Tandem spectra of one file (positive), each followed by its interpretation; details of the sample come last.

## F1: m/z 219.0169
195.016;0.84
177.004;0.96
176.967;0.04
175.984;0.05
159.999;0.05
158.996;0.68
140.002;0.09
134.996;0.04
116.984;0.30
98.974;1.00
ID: Likely metal adduct ion. Retention 92 s.

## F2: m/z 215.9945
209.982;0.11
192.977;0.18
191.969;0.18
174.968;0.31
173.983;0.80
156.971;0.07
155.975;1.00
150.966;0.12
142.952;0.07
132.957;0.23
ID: Likely inorganic or metal-containing ion. Retention 93 s.

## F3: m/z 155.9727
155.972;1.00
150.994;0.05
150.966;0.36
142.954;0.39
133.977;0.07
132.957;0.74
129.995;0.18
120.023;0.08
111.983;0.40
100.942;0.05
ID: Likely inorganic or metal-containing ion. Retention 95 s.

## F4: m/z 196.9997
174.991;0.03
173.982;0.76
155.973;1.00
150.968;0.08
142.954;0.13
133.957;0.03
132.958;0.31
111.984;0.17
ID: Likely inorganic or metal-containing ion. Retention 97 s.

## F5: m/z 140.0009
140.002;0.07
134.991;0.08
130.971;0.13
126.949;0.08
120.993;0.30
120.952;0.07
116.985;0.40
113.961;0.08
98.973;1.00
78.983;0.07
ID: Likely inorganic or metal-containing ion. Retention 99 s.

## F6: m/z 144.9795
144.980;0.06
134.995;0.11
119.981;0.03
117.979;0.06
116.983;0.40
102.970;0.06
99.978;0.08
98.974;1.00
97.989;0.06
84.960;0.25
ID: Likely inorganic or metal-containing ion. Retention 101 s.

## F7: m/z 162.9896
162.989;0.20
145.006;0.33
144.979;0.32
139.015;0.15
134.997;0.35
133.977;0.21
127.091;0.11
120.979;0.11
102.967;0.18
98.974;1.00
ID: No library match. No formula scored well. Neutral losses: H2O to 144.979, C2H2O to 120.979, CH2O2 + H2O to 98.974. Retention 108 s.

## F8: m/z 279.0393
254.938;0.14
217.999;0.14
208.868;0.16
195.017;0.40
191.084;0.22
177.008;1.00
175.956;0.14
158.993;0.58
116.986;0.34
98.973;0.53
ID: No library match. No formula scored well. Neutral losses: C6H10O5 to 116.986. Retention 110 s.

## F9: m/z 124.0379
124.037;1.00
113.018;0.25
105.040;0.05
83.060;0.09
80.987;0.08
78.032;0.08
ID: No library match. No formula scored well. Neutral losses: CH2O2 to 78.032. Retention 113 s.

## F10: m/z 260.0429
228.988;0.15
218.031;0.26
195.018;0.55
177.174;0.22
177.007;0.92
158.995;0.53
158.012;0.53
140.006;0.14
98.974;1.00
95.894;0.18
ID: Probably not a sample metabolite as such: calcium adduct ion, CaC8H14NO6+. Retention 114 s.

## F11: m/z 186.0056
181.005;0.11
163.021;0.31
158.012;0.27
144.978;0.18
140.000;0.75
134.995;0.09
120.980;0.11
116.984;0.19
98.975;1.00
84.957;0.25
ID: Probably not a sample metabolite as such: calcium adduct ion, CaC6H7N2ONa+. Retention 115 s.

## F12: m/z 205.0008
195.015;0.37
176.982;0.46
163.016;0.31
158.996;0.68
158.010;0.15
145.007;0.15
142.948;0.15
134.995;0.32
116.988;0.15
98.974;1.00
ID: Best ion formula, uncertain: C6H6ClN2O4+. A better scan would help confirm this. Retention 120 s.

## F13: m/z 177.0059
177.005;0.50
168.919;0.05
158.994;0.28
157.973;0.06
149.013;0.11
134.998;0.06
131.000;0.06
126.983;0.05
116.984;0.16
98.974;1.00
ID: Likely inorganic or metal-containing ion. Retention 122 s.

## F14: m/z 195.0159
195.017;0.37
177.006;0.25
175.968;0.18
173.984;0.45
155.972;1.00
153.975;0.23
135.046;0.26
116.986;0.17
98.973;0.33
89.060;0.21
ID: Likely inorganic or metal-containing ion. Retention 125 s.

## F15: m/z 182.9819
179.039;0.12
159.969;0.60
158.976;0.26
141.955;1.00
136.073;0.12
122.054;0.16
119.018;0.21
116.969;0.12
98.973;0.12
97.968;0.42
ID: Likely inorganic or metal-containing ion. Retention 125 s.

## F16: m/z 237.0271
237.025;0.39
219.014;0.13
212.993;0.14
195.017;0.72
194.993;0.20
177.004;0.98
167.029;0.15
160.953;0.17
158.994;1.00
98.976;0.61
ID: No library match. No formula scored well. Neutral losses: C2H2O to 195.017, C2H4O2 to 177.004. Retention 131 s.

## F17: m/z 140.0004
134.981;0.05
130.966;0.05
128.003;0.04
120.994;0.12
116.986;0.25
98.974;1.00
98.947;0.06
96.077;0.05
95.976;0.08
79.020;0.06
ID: Likely inorganic or metal-containing ion. Retention 133 s.

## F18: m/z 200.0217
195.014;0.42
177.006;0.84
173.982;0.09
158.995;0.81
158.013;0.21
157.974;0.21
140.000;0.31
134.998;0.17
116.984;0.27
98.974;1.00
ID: Probably not a sample metabolite as such: calcium adduct ion, CaC6H10NO4+. Retention 134 s.

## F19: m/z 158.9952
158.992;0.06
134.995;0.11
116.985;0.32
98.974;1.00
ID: Likely inorganic or metal-containing ion. Retention 135 s.

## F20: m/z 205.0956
205.097;0.44 precursor
189.073;0.13
188.069;1.00 C11H10NO2+ (NH3 lost)
177.003;0.10
176.982;0.08
159.092;0.09
146.059;0.27 C9H8NO+ (C2H5NO lost)
132.081;0.09
118.064;0.09 C8H8N+ (C3H5NO2 lost)
98.974;0.11
ID: Tentatively Tryptophan, NC(Cc1c[nH]c2ccccc12)C(=O)O (C11H12N2O2, [M+H]+). Class: Indoles and derivatives. Retention 137 s.
Candidates for C11H12N2O2 [M+H]+, with the chance of each: 63% Tryptophan, NC(Cc1c[nH]c2ccccc12)C(=O)O; 37% something else

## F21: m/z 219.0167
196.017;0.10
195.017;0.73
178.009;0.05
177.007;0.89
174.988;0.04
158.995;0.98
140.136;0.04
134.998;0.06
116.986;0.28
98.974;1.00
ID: Likely metal adduct ion. Retention 140 s.

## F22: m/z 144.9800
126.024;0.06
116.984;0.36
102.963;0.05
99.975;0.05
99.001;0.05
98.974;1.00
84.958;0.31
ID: Likely inorganic or metal-containing ion. Retention 143 s.

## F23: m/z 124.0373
124.038;1.00 precursor
96.045;0.04
78.033;0.04 C5H4N+ (CH2O2 lost)
ID: Ion C6H6NO2+, likely [M+H]+ of C6H5NO2; structure open. Retention 144 s.
Candidates for C6H5NO2 [M+H]+, with the chance of each: 15% Picolinic acid, O=C(O)c1ccccn1; 85% something else

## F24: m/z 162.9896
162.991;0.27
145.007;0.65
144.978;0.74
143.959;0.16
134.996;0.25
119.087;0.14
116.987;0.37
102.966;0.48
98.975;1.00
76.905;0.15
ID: Likely inorganic or metal-containing ion. Retention 150 s.

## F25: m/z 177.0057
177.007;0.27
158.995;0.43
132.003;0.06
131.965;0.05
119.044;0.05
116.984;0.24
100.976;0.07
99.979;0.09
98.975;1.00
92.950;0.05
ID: Likely inorganic or metal-containing ion. Retention 155 s.

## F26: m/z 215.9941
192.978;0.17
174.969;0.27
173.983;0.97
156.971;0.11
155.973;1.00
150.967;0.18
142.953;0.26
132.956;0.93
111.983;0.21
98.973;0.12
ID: Likely inorganic or metal-containing ion. Retention 160 s.

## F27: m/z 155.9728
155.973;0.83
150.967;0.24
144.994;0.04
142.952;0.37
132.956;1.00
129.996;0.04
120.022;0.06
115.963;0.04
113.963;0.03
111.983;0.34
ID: Likely inorganic or metal-containing ion. Retention 161 s.

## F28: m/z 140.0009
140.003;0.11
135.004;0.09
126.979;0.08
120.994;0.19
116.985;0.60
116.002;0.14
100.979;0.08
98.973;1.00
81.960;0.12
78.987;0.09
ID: Likely inorganic or metal-containing ion. Retention 167 s.

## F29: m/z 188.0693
188.070;1.00 precursor
179.035;0.04
147.060;0.05
146.060;0.35 C9H8NO+ (C2H2O lost)
144.080;0.16 C10H10N+ (CO2 lost)
143.073;0.04
142.066;0.05
128.982;0.04
118.065;0.07 C8H8N+ (C3H2O2 lost)
98.974;0.07
ID: Best ion formula, uncertain: C11H10NO2+. Retention 168 s.

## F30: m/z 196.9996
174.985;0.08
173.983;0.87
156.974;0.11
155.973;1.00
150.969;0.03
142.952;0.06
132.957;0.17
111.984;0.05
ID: Likely inorganic or metal-containing ion. Retention 171 s.

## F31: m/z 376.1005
350.995;0.06
335.172;0.06
334.908;0.06
334.405;0.05
333.121;0.06
292.022;0.06 C10H7N5O4P+ (C2H12O3 lost)
236.940;0.05
137.070;0.13 C7H9N2O+
136.060;1.00
97.027;0.09 C5H5O2+
ID: Best ion formula, uncertain: C12H19N5O7P+. Retention 180 s.
Candidates for C12H18N5O7P [M+H]+, with the chance of each: 32% CCOP(=O)(O)OCC1OC(n2cnc3c(N)ncnc32)C(O)C1O; 9% COP(=O)(OC)OCC1OC(n2cnc3c(N)ncnc32)C(O)C1O; 59% something else

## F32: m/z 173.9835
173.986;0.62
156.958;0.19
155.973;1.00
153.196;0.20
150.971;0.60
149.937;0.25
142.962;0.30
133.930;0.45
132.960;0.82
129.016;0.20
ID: Likely inorganic or metal-containing ion. Retention 184 s.

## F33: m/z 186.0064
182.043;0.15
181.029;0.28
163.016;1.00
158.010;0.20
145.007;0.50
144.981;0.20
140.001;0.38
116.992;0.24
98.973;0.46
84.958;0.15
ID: Probably not a sample metabolite as such: calcium adduct ion, CaC6H7N2ONa+. A better scan would help confirm this. Retention 187 s.

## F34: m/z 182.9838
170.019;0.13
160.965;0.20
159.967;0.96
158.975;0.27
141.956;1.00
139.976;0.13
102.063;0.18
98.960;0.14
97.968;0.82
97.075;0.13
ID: Likely inorganic or metal-containing ion. Retention 188 s.

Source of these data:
Species: Mus musculus
Instrument: Bruker impact HD (Q-TOF)
Study design: Untargeted metabolomics of maternal and fetal samples from mice at embryonic day 15.5 in a maternal immune stimulation (MIA) pregnancy model.
Time: embryonic day 15.5
Dataset: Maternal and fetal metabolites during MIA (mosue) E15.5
